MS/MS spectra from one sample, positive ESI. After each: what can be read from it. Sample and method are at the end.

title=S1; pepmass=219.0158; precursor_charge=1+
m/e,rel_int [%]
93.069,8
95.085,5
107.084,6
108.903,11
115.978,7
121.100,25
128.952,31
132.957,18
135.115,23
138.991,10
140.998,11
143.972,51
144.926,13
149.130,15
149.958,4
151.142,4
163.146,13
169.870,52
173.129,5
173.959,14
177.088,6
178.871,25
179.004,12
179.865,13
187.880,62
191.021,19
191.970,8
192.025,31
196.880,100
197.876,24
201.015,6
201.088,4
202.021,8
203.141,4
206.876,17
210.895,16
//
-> Reads as inorganic or metal-containing ion. (p = 0.80). Elutes at 5 s.

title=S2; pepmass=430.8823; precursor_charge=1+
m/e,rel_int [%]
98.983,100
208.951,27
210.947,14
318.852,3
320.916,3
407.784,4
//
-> Reads as inorganic or metal-containing ion. (p = 0.80). Elutes at 2 s.

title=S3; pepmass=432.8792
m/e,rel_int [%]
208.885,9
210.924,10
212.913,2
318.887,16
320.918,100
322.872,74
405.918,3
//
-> Reads as inorganic or metal-containing ion. A better scan would help confirm this. (p = 0.78). Elutes at 4 s.

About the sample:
Sample origin: Homo sapiens
MS platform: LTQ Orbitrap Velos
Preparation in this study: MPLEx chloroform/methanol extraction of cell monolayers; lipid (organic) phase analysed by LC-MS/MS on an LTQ Orbitrap Velos, positive mode, C18 (HSST3) column.
Study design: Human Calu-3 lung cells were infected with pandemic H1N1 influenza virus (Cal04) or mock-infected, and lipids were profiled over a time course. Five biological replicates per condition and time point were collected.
Treatment: mock infection
Time: 24 h
Extract: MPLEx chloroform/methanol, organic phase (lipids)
Material: cultured lung cells, lipid extract
Method: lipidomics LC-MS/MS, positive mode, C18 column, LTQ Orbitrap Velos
Strain: Calu-3
Data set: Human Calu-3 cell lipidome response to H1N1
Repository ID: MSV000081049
